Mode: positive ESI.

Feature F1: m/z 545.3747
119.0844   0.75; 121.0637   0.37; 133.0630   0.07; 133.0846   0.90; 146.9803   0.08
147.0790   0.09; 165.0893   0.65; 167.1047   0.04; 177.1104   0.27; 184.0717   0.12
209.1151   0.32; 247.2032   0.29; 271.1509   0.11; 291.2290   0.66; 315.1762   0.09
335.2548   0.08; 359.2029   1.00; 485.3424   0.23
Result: Likely formula C28H49NO8 ([M+NH4]+, ion C28H53N2O8+). Estimated probability 0.90. RT 14.9 min.
Peak assignments: 119.0844 C9H11+ | 121.0637 C8H9O+ | 133.0630 C9H9O+ | 147.0790 C10H11O+ | 165.0893 C10H13O2+ | 184.0717 C9H12O4+• | 209.1151 C12H17O3+ | 247.2032 C17H27O+ | 271.1509 C14H23O5+ | 291.2290 C19H31O2+ | 335.2548 C21H35O3+ | 359.2029 C18H31O7+ | 485.3424 C27H49O7+ (CH4N2O lost)
Structure candidates for C28H49NO8 [M+NH4]+, most likely first: CCCCCCCCCc1ccc(OCCOCCOCCOCCOCCOCCOC(N)=O)cc1 (in silico) 0.16 | something else 0.84

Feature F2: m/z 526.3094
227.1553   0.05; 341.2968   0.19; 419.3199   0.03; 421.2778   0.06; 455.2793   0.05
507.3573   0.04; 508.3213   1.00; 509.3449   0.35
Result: Composition C24H49NO9P+; not identified further. This scan alone may not settle the call. Some main peaks are unassigned, so the spectrum may be mixed. RT 14.9 min.

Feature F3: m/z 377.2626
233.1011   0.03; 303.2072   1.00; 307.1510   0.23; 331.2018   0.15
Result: Tentative composition C21H38NaO4+. This scan alone may not settle the call. RT 15.0 min.

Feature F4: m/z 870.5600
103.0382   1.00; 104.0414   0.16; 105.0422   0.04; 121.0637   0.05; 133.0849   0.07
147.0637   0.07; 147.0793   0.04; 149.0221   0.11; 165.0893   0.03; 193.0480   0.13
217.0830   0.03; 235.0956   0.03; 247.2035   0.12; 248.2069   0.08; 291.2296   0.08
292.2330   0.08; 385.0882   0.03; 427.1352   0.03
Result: Tentative composition C43H82NO16+. What was isolated is the M+2 isotope of that ion. Estimated probability 0.60. RT 15.0 min.

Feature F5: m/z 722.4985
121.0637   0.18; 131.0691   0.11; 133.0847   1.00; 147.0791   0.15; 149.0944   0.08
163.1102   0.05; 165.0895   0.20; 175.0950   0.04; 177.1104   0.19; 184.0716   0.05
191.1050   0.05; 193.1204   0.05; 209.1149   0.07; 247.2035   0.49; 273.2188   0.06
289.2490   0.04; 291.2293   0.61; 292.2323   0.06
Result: [M+NH4]+ of C37H68O12; a weak lead is CCCCCCCCCc1ccc(OCCOCCOCCOCCOCCOCCOCCOCCOCCOCCOCCO)cc1 or something close to it. Class: Phenol ethers. Estimated probability 0.53. RT 15.0 min.
Peak assignments: 121.0637 C8H9O+ | 131.0691 C6H11O3+ | 133.0847 C6H13O3+ | 147.0791 C10H11O+ | 149.0944 C10H13O+ | 163.1102 C11H15O+ | 165.0895 C10H13O2+ | 175.0950 C8H15O4+ | 177.1104 C8H17O4+ | 191.1050 C12H15O2+ | 193.1204 C12H17O2+ | 209.1149 C12H17O3+ | 247.2035 C17H27O+ | 273.2188 C19H29O+ | 291.2293 C19H31O2+
Structure candidates for C37H68O12 [M+NH4]+, most likely first: CCCCCCCCCc1ccc(OCCOCCOCCOCCOCCOCCOCCOCCOCCOCCOCCO)cc1 0.39 | CCCCCCC(C)(C)c1ccc(OCCOCCOCCOCCOCCOCCOCCOCCOCCOCCOCCO)cc1 0.05 | CCC(C)CCC(CC)c1ccc(OCCOCCOCCOCCOCCOCCOCCOCCOCCOCCOCCO)cc1 0.05 | CCCCCC(C)(CC)c1ccc(OCCOCCOCCOCCOCCOCCOCCOCCOCCOCCOCCO)cc1 0.04 | something else 0.47

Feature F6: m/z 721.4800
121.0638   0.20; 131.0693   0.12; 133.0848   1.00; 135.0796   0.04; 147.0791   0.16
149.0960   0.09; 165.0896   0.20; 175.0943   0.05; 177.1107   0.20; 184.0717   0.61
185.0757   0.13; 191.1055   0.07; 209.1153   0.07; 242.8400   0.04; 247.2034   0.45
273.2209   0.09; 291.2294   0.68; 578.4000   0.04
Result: Low-mass fragments fit 133.0848 C6H13O3+, 131.0693 C6H11O3+, 121.0638 C8H9O+. Formula: undetermined. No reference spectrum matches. RT 15.1 min.

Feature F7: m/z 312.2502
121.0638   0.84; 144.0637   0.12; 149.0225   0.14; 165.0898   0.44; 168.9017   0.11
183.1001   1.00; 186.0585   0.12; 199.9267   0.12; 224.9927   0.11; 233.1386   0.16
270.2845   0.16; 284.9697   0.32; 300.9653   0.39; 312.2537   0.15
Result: Tentative composition C18H34NO3+. Estimated probability 0.82. RT 15.2 min.
Peak assignments: 121.0638 C8H9O+ | 144.0637 C6H10NO3+ | 165.0898 C10H13O2+ | 183.1001 C10H15O3+ | 312.2537 C18H34NO3+ (precursor)

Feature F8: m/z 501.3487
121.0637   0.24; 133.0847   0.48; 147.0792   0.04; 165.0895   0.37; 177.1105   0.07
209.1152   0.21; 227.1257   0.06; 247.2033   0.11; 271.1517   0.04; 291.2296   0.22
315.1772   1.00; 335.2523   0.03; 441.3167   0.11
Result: Low-mass fragments fit 133.0847 C6H13O3+, 121.0637 C8H9O+. Formula: undetermined. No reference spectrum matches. RT 15.2 min.

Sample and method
Organism or sample type: Homo sapiens
Mass spectrometer: LTQ Orbitrap Velos
Preparation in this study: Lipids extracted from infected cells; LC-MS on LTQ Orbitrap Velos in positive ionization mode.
Sample: strain: 2B4; method: lipidomics, positive ionization, LTQ Orbitrap Velos; time: 48 h post-infection; dose: MOI 5; material: cells; treatment: icSARS-CoV delta ORF6 mutant infection
Project: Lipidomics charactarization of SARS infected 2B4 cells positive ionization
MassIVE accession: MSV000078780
